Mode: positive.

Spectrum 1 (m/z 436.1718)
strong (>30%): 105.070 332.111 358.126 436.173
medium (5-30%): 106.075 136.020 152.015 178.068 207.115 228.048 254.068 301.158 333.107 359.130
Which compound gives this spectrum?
Neutral losses: C6H6 to 358.126. Small ions: 105.070 C8H9+. No formula scored well. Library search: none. Elutes at 7.8 min.

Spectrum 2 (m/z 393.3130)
strong (>30%): 195.116 [C15H15+] 223.147 [C17H19+] 235.148 [C18H19+] 249.162 [C19H21+] 250.170 251.178 [C19H23+] 375.300
medium (5-30%): 157.100 [C12H13+] 181.104 197.131 [C15H17+] 207.116 [C16H15+] 209.130 211.150 376.306
Which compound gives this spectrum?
Ion formula probably C28H41O+. Elutes at 8.0 min.

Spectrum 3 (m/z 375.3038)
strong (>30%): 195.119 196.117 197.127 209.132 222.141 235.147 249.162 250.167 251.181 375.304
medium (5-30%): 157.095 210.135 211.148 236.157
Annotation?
Ion formula probably C28H39+. A better scan would help confirm this. Some main peaks are unassigned, so the spectrum may be mixed. Elutes at 8.0 min.

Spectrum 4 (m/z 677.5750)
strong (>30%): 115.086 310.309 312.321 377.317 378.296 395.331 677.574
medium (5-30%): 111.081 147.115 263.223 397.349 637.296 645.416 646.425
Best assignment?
Small ions: 115.086 C5H11N2O+, 111.081 C7H11O+. No formula scored well. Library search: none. Elutes at 8.1 min.

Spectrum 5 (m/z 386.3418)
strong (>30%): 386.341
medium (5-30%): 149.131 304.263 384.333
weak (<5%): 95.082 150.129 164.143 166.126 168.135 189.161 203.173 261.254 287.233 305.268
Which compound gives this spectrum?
Ion formula probably C26H44NO+. A better scan would help confirm this. Elutes at 8.2 min.

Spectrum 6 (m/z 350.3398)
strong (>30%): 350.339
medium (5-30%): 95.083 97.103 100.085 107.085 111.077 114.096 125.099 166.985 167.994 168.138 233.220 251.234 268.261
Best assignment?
No formula scored well. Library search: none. Elutes at 8.2 min.

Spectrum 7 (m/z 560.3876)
strong (>30%): 236.134 560.391 [C31H55NNaO6+ (precursor)]
medium (5-30%): 100.119 173.133 [C13H17+] 174.138 190.131 191.139 204.086 216.103 [C13H14NO2+] 388.257 448.273 449.285 [C24H42NaO6+] 500.381 501.360 [C31H49O5+ (H6NNaO lost)]
Annotation?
Ion C31H55NNaO6+, likely [M+Na]+ of C31H55NO6; structure open. A better scan would help confirm this. Elutes at 8.4 min.

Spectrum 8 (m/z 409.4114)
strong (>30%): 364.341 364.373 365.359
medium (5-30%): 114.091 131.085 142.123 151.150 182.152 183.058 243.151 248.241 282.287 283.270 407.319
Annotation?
Small ions: 131.085 C10H11+. No formula scored well. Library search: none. Elutes at 8.4 min.

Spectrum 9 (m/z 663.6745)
strong (>30%): 312.325 [C20H42NO+] 352.356 [C23H46NO+]
medium (5-30%): 199.966 270.280 [C17H36NO+] 313.330 353.359
weak (<5%): 115.084 271.278 314.334 333.293 351.291 354.243 354.363 369.313
Identity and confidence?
Ion formula probably C43H87N2O2+. Elutes at 8.5 min.

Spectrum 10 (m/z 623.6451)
strong (>30%): 312.325 [C20H42NO+]
medium (5-30%): 313.329 622.029
weak (<5%): 314.332 477.990 540.005
What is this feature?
Ion formula probably C40H83N2O2+. Elutes at 8.5 min.

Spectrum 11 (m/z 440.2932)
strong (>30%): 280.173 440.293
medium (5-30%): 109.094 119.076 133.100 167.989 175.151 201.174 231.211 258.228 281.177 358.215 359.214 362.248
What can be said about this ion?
Neutral losses: C6H6 to 362.248. Candidate ion formulas, none certain: C23H42N3O3S+ (score 0.10, explains 85%). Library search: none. Elutes at 8.5 min.

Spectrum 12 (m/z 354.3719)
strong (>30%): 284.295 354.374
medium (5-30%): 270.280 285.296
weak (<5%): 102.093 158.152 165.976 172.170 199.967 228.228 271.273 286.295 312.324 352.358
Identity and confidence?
Candidate ion formulas, none certain: C23H48NO+ (score 0.68, explains 42%). If right, neutral C23H47NO, [M+H]+. Assuming C23H48NO+: peaks explained: 284.295 C18H38NO+, 270.280 C17H36NO+. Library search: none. Elutes at 8.7 min.

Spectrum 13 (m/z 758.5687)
strong (>30%): 603.535 [C39H71O4+] 604.538
medium (5-30%): 99.080 [C6H11O+] 100.104 135.116 [C10H15+] 149.131 [C11H17+] 184.074 195.002 199.966 201.963 390.370 [C26H48NO+] 455.260 589.511 758.576 [C42H81NO8P+ (precursor)]
What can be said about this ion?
Ion formula probably C42H81NO8P+. Elutes at 8.7 min.

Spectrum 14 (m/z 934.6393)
strong (>30%): 415.177 [C23H27O7+] 471.238 [C27H35O7+] 527.302 [C31H43O7+] 581.242 [C32H37O10+]
medium (5-30%): 416.178 472.241 528.302 563.230 582.244 583.370 637.304 [C36H45O10+] 675.361 693.366 [C40H53O10+] 731.422
Annotation?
[M+NH4]+ of C56H84O10; best candidate, uncertain: CC(C)(C)c1cc(CCC(=O)OCC(CO)(COC(=O)CCc2cc(C(C)(C)C)c(O)c(C(C)(C)C)c2)COC(=O)CCc2cc(C(C)(C)C)c(O)c(C(C)(C)C)c2)cc(C(C)(C)C)c1O. Elutes at 8.7 min.
Chance of each structure for C56H84O10 [M+NH4]+: CC(C)(C)c1cc(CCC(=O)OCC(CO)(COC(=O)CCc2cc(C(C)(C)C)c(O)c(C(C)(C)C)c2)COC(=O)CCc2cc(C(C)(C)C)c(O)c(C(C)(C)C)c2)cc(C(C)(C)C)c1O 64%; something else 36%

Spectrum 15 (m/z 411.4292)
strong (>30%): 284.296 [C18H38NO+] 366.371 [C24H48NO+ (C2H7N lost)]
medium (5-30%): 285.300 367.374
weak (<5%): 266.289 286.299 368.378
What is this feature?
Ion C26H55N2O+, likely [M+H]+ of C26H54N2O; structure open. Elutes at 8.8 min.

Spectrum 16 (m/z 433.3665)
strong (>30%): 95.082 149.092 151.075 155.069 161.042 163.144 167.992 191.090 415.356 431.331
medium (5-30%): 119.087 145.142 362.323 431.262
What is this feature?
Ion formula probably C28H49O3+. Some main peaks are unassigned, so the spectrum may be mixed. Elutes at 8.9 min.

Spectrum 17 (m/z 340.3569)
strong (>30%): 256.264 [C16H34NO+ (C6H12 lost)] 257.264 340.356 [C22H46NO+ (precursor)]
medium (5-30%): 258.263 338.344
weak (<5%): 97.091 102.089 121.102 130.160 144.132 170.056 214.213 246.221 284.128
What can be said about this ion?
Ion C22H46NO+, likely [M+H]+ of C22H45NO; structure open. A better scan would help confirm this. Elutes at 9.1 min.
Chance of each structure for C22H45NO [M+H]+: N-hexylhexadecanamide, CCCCCCCCCCCCCCCC(=O)NCCCCCC 37%; Docosanamide, CCCCCCCCCCCCCCCCCCCCCC(N)=O 3%; something else 60%

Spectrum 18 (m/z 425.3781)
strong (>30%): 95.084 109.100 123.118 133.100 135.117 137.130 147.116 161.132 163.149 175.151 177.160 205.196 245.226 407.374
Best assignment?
Composition C30H49O+; not identified further. Elutes at 9.1 min.

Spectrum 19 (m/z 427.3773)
strong (>30%): 121.099 139.111 [C9H15O+] 185.117 [C10H17O3+]
medium (5-30%): 95.068 107.081 123.117 [C9H15+] 135.061 165.091 [C10H13O2+] 172.085 175.112 [C12H15O+] 187.115 203.126 425.384 427.375 [C26H51O4+ (precursor)]
Best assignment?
Ion formula probably C26H51O4+. Class: Fatty Acyls. Elutes at 9.2 min.
Chance of each structure for C26H50O4 [M+H]+: Dioctyl sebacate, CCCCCCCCOC(=O)CCCCCCCCC(=O)OCCCCCCCC 23%; 10-hexadecoxy-10-oxodecanoic acid, CCCCCCCCCCCCCCCCOC(=O)CCCCCCCCC(=O)O 10%; dioctan-2-yl decanedioate, CCCCCCC(C)OC(=O)CCCCCCCCC(=O)OC(C)CCCCCC 4%; bis (2ethylhexyl) sebacate, CCCCC(CC)COC(=O)CCCCCCCCC(=O)OCC(CC)CCCC 3%; something else 60%

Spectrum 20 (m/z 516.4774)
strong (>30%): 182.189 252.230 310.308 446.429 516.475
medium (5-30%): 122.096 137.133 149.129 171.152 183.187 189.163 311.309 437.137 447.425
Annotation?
Ion formula probably C34H62NO2+. Elutes at 9.3 min.

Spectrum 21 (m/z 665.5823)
strong (>30%): 115.086 [C5H11N2O+] 351.303 352.272 369.313 [C21H41N2O3+] 370.315 411.368 665.574
medium (5-30%): 116.076 116.095 257.222 [C14H29N2O2+] 259.241 [C19H31+] 333.275 [C17H37N2O4+] 387.330 663.529
What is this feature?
Ion formula probably C40H77N2O5+. Elutes at 9.5 min.
Chance of each structure for C40H76N2O5 [M+H]+: CCCCCCCCCC=CCCCCCCCC(=O)OC(CCCCCCCC)CCCCCCC(=O)NC(CCCN)C(=O)O 10%; CCCCCCCCCCCCCC(CC(=O)NC(CCCN)C(=O)O)OC(=O)CCCCCCCCCC1CC1CCCCCC 6%; something else 84%

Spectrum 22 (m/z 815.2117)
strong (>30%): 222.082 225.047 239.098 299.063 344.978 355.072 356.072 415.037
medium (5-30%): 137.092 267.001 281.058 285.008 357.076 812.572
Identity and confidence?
Likely siloxane background ion. A better scan would help confirm this. Elutes at 9.5 min.

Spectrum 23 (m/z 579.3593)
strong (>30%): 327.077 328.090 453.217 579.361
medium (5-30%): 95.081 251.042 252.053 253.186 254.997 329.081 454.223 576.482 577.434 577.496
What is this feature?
Ion formula probably C36H52O4P+. Elutes at 9.6 min.

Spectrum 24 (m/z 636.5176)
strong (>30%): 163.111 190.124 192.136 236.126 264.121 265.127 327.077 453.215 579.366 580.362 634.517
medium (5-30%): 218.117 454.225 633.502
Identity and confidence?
No formula scored well. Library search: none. Elutes at 9.6 min.

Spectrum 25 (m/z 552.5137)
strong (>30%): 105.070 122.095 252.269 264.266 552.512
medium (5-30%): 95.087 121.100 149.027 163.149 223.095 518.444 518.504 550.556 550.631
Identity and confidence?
Candidate ion formulas, none certain: C38H66NO+ (score 0.78, explains 56%). If right, neutral C38H65NO, [M+H]+. Assuming C38H66NO+: peaks explained: 264.266 C18H34N+, 252.269 C17H34N+, 163.149 C12H19+, 122.095 C8H12N+, 121.100 C9H13+, 105.070 C8H9+. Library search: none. Elutes at 9.6 min.

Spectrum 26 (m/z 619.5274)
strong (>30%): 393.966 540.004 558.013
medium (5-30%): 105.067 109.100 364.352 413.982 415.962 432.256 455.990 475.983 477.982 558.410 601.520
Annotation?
Neutral losses: H2O to 601.520. No formula scored well. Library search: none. Elutes at 9.7 min.

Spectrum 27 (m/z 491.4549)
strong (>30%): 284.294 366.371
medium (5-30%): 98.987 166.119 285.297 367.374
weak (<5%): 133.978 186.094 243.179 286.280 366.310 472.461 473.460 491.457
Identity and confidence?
Candidate ion formulas, none certain: C31H59N2O2+ (score 0.14, explains 34%). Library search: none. Elutes at 9.7 min.

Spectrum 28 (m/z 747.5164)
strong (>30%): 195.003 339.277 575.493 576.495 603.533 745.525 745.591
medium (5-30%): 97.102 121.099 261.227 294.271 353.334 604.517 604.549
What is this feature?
Ion formula probably C40H76O10P+. A better scan would help confirm this. Elutes at 9.7 min.

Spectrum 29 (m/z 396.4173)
strong (>30%): 326.339 [C21H44NO+ (C5H10 lost)] 396.419 [C26H54NO+ (precursor)]
medium (5-30%): 256.260 327.346 394.406
weak (<5%): 111.113 116.109 154.160 [C10H20N+] 159.000 180.175 [C12H22N+] 254.245 257.272 298.314 340.360
Which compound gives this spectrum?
[M+H]+ of C26H53NO; probably amylamine-C21:0, CCCCCCCCCCCCCCCCCCCCC(=O)NCCCCC or a near isomer. Class: Fatty Acyls. Elutes at 9.7 min.

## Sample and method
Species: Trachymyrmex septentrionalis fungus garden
Instrument: maXis
Method: reverse phase C18, ESI positive, maXis Q-TOF
Extract: dichloromethane-methanol 2:1
Material: fungus garden
Latitude and longitude as deposited: 32.88 N, 81.95 W
Project: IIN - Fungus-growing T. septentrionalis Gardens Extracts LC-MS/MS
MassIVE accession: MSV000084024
